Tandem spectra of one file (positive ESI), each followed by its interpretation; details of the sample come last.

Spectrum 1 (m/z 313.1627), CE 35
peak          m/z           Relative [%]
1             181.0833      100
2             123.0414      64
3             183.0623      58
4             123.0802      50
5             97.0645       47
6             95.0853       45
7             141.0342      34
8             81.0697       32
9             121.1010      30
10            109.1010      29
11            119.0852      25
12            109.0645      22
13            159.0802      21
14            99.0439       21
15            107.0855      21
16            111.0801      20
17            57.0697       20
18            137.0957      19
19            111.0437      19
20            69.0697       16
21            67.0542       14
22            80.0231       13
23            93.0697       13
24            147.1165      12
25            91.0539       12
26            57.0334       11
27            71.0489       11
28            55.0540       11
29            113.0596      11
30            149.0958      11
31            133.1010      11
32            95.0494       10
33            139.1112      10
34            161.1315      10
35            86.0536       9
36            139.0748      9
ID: Best ion formula, uncertain: C14H26NaO6+. This spectrum alone may not be enough to confirm it. The spectrum may be mixed. Retention 12.6 min.
Assigned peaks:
  183.0623 = C7H12NaO4+ (loss of C7H14O2)
  181.0833 = C8H14NaO3+ (loss of C6H12O3)
  161.1315 = C12H17+ (loss of C2H9NaO6)
  159.0802 = C11H11O+ (loss of C3H15NaO5)
  149.0958 = C10H13O+ (loss of C4H13NaO5)
  147.1165 = C11H15+ (loss of C3H11NaO6)
  139.1112 = C9H15O+ (loss of C5H11NaO5)
  139.0748 = C8H11O2+ (loss of C6H15NaO4)
  137.0957 = C9H13O+ (loss of C5H13NaO5)
  133.1010 = C10H13+ (loss of C4H13NaO6)
  123.0802 = C8H11O+ (loss of C6H15NaO5)
  123.0414 = C5H8NaO2+ (loss of C9H18O4)
  121.1010 = C9H13+ (loss of C5H13NaO6)
  119.0852 = C9H11+ (loss of C5H15NaO6)
  113.0596 = C6H9O2+
  111.0801 = C7H11O+
  111.0437 = C6H7O2+
  109.1010 = C8H13+
  109.0645 = C7H9O+
  107.0855 = C8H11+
  99.0439 = C5H7O2+
  97.0645 = C6H9O+
  95.0853 = C7H11+
  95.0494 = C6H7O+
  93.0697 = C7H9+
  91.0539 = C7H7+
  81.0697 = C6H9+
  71.0489 = C4H7O+
  69.0697 = C5H9+
  67.0542 = C5H7+
  57.0697 = C4H9+
  57.0334 = C3H5O+
  55.0540 = C4H7+

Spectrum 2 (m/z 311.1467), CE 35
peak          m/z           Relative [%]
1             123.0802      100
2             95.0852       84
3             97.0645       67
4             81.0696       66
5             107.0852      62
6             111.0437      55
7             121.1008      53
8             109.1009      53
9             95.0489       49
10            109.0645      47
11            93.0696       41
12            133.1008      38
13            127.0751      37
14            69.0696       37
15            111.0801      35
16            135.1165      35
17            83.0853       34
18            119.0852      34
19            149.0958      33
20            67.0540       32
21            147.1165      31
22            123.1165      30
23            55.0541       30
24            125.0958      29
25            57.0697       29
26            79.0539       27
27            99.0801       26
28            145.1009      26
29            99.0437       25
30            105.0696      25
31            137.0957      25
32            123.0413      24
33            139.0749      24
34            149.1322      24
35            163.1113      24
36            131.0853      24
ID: Best ion formula, uncertain: C14H24NaO6+. This spectrum alone may not be enough to confirm it. The spectrum may be mixed. Retention 12.5 min.
Assigned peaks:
  163.1113 = C11H15O+ (loss of C3H9NaO5)
  149.1322 = C11H17+ (loss of C3H7NaO6)
  149.0958 = C10H13O+ (loss of C4H11NaO5)
  147.1165 = C11H15+ (loss of C3H9NaO6)
  145.1009 = C11H13+ (loss of C3H11NaO6)
  139.0749 = C8H11O2+ (loss of C6H13NaO4)
  137.0957 = C9H13O+ (loss of C5H11NaO5)
  135.1165 = C10H15+ (loss of C4H9NaO6)
  133.1008 = C10H13+ (loss of C4H11NaO6)
  131.0853 = C10H11+ (loss of C4H13NaO6)
  127.0751 = C7H11O2+ (loss of C7H13NaO4)
  125.0958 = C8H13O+ (loss of C6H11NaO5)
  123.1165 = C9H15+ (loss of C5H9NaO6)
  123.0802 = C8H11O+ (loss of C6H13NaO5)
  123.0413 = C5H8NaO2+ (loss of C9H16O4)
  121.1008 = C9H13+ (loss of C5H11NaO6)
  119.0852 = C9H11+ (loss of C5H13NaO6)
  111.0801 = C7H11O+
  111.0437 = C6H7O2+
  109.1009 = C8H13+
  109.0645 = C7H9O+
  107.0852 = C8H11+
  105.0696 = C8H9+
  99.0801 = C6H11O+
  99.0437 = C5H7O2+
  97.0645 = C6H9O+
  95.0852 = C7H11+
  95.0489 = C6H7O+
  93.0696 = C7H9+
  83.0853 = C6H11+
  81.0696 = C6H9+
  79.0539 = C6H7+
  69.0696 = C5H9+
  67.0540 = C5H7+
  57.0697 = C4H9+
  55.0541 = C4H7+

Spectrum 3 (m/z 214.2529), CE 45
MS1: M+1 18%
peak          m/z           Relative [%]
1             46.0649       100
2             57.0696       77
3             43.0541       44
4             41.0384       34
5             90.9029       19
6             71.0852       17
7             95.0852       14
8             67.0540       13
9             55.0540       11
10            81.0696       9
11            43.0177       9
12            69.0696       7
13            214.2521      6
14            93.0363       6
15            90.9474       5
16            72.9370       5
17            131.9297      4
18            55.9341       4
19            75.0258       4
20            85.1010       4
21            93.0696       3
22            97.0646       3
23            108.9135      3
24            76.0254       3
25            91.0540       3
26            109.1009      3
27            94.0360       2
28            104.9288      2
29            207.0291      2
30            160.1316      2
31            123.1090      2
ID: Tentatively N,N-Dimethyldodecylamine, CCCCCCCCCCCCN(C)C or a related isomer (C14H31N, [M+H]+). Class: Organonitrogen compounds. Retention 12.6 min.
Assigned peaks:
  214.2521 = C14H32N+ precursor
  71.0852 = C5H11+ (loss of C9H21N)
  69.0696 = C5H9+ (loss of C9H23N)
  57.0696 = C4H9+ (loss of C10H23N)
  55.0540 = C4H7+ (loss of C10H25N)
  46.0649 = C2H8N+ (loss of C12H24)
  43.0541 = C3H7+ (loss of C11H25N)
  41.0384 = C3H5+ (loss of C11H27N)
Candidates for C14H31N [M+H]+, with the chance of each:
  N,N-Dimethyldodecylamine, CCCCCCCCCCCCN(C)C: 65%
  something else: 35%

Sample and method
Organism: Homo sapiens
MS platform: Thermo Orbitrap Fusion Lumos Tribrid
Study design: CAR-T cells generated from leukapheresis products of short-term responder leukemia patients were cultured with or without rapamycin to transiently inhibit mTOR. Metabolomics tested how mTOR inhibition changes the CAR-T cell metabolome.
This injection: treatment: untreated control; method: reversed-phase positive mode; health: leukemia, short-term responder to CD19 CAR T therapy; material: CAR-T cells
Data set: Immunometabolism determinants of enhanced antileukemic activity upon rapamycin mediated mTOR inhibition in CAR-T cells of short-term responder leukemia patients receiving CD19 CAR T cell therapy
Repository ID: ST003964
